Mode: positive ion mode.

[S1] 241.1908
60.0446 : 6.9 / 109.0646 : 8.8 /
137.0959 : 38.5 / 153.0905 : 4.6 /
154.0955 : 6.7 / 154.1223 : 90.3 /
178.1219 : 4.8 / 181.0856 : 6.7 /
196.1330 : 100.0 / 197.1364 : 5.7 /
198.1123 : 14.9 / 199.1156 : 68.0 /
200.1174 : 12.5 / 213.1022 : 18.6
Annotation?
Main product ions: 196.1330 C11H18NO2+, 154.1223 C9H16NO+, 137.0959 C9H13O+, 109.0646 C7H9O+. Ion C13H25N2O2+, likely [M+NH4]+ of C13H21NO2; structure open. Estimated probability 0.76. It comes off at 181 s.

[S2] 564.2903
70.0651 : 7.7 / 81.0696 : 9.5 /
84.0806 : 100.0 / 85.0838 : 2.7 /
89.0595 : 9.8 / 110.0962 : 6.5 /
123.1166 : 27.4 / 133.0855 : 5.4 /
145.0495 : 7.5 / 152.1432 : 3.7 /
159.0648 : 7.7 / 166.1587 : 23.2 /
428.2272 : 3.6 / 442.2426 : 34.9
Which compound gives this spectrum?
Assigned ions: 442.2426 C22H36NO8+, 123.1166 C9H15+, 84.0806 C5H10N+. Ion formula probably C28H42N3O9+. Estimated probability 0.51. It comes off at 195 s.

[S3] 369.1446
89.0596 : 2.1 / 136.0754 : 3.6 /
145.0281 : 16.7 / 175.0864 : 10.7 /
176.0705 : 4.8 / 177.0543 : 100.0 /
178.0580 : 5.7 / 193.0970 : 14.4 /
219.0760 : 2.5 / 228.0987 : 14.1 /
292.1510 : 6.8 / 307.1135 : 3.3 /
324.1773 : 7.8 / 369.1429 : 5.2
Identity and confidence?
Formula candidates: C20H21N2O5+ (77% of fragment height). It comes off at 201 s.

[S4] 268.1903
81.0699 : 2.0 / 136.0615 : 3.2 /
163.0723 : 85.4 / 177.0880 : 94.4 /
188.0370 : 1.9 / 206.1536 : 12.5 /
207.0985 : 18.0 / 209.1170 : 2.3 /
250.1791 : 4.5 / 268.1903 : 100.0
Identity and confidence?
The ion is C15H26NO3+. This scan alone may not settle the call. Some main peaks are unassigned, so the spectrum may be mixed. It comes off at 203 s.

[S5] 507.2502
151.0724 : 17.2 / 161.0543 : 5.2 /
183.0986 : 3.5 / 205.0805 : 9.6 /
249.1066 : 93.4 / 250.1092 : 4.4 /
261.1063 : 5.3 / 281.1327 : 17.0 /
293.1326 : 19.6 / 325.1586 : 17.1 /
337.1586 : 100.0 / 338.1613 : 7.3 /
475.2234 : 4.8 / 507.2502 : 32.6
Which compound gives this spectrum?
No confident match or formula. It comes off at 209 s.

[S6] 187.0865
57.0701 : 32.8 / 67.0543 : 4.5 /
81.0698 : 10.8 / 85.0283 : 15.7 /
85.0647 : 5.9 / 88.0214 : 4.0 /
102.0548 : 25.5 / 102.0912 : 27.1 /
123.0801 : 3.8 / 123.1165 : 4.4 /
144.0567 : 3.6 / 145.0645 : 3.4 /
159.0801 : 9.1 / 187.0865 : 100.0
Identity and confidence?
Ion formula probably C11H11N2O+. May be an in-source fragment. It comes off at 210 s.

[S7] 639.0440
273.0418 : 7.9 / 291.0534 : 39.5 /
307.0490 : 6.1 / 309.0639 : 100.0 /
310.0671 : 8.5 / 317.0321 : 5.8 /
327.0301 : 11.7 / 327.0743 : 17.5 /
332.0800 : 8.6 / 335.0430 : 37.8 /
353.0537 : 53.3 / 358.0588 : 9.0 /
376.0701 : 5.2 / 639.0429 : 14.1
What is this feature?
Formula candidates: C17H25N2O20P2+ (100% of fragment height). It comes off at 213 s.

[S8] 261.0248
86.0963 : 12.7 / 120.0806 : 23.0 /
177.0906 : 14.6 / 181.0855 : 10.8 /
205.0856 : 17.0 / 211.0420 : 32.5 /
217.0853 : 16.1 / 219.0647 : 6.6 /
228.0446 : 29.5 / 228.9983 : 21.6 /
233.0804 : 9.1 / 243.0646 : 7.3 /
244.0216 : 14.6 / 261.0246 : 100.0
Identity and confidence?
Reads as calcium adduct ion (CaC12H13O2S+). Estimated probability 0.57. It comes off at 224 s.

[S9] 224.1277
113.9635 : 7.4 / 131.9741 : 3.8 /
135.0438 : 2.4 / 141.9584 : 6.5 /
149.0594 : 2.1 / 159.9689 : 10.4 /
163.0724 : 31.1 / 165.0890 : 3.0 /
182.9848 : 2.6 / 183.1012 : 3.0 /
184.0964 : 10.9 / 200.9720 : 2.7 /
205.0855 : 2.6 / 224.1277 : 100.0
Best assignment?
Fragment formulas: 184.0964 C9H14NO3+, 183.1012 C10H15O3+. Ion formula probably C12H18NO3+. It comes off at 226 s.

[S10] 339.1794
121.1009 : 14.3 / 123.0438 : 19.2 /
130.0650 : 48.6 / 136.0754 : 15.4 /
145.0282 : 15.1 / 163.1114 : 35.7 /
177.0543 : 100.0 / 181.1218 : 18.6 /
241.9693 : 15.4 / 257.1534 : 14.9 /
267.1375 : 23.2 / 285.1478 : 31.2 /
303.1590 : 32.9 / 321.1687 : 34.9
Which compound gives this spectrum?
Peaks explained: 321.1687 C18H25O5+, 303.1590 C18H23O4+, 285.1478 C18H21O3+, 267.1375 C18H19O2+, 177.0543 C10H9O3+, 163.1114 C11H15O+. Ion formula probably C18H27O6+. Estimated probability 0.76. It comes off at 226 s.

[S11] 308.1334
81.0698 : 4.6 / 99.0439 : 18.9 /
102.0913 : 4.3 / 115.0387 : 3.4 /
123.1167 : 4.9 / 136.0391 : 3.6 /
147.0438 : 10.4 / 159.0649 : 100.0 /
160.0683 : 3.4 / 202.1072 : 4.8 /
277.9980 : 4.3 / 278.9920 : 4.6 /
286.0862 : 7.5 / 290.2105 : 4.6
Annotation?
Fragments: 202.1072 C9H16NO4+, 159.0649 C7H11O4+, 147.0438 C9H7O2+, 123.1167 C9H15+, 99.0439 C5H7O2+, 81.0698 C6H9+. Ion C12H22NO8+, likely [M+NH4]+ of C12H18O8; structure open. Estimated probability 0.77. It comes off at 228 s.

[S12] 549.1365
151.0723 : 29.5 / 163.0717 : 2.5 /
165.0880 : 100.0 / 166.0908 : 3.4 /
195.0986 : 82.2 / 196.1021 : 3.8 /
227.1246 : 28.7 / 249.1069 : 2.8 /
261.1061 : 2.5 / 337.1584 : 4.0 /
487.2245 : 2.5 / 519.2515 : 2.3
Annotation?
Ion formula probably C29H25O11+. This scan alone may not settle the call. Some main peaks are unassigned, so the spectrum may be mixed. It comes off at 238 s.

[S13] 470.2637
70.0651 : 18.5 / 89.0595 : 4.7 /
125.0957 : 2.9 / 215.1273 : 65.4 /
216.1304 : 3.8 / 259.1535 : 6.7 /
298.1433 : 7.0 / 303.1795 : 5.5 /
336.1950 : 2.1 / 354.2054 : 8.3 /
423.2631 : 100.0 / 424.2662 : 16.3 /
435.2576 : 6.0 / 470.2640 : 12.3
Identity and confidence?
Formula candidates: C26H36N3O5+ (78% of fragment height). Low-mass fragments fit 70.0651 C4H8N+. Often a marker: 70.0651 (proline immonium); isomers are possible. It comes off at 250 s.

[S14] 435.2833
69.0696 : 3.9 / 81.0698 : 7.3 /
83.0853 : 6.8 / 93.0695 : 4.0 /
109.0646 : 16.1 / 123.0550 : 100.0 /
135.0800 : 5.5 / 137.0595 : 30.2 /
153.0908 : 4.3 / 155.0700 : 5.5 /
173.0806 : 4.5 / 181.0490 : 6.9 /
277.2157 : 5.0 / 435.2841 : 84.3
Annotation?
Formula candidates: C24H39N2O5+ (90% of fragment height). Low-mass fragments fit 155.0700 C8H11O3+, 137.0595 C8H9O2+, 135.0800 C9H11O+, 123.0550 C6H7N2O+, 109.0646 C7H9O+, 83.0853 C6H11+, 81.0698 C6H9+. It comes off at 265 s.

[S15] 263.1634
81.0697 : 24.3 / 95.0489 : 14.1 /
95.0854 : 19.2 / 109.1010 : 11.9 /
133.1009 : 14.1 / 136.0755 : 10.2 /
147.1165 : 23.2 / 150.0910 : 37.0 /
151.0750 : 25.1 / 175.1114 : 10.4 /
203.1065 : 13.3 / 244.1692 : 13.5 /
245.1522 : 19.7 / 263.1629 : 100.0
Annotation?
Fragment formulas: 151.0750 C9H11O2+, 147.1165 C11H15+, 81.0697 C6H9+. The ion is C16H23O3+. Estimated probability 1.00. It comes off at 266 s.
Possible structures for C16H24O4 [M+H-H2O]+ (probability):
  CC1CCCC=CC2CC(O)CC2C(O)C=CC(=O)O1 (0.28)
  not listed (0.72)

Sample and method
Mass spectrometer: Q Exactive
Preparation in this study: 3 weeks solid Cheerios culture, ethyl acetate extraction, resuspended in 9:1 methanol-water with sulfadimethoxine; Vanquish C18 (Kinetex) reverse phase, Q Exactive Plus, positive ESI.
Run type: medium control
Method: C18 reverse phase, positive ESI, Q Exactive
Extract: ethyl acetate
Material: fungal culture extract
Time: 3 weeks
Title: Chemical and Genetic Fungal Diversity
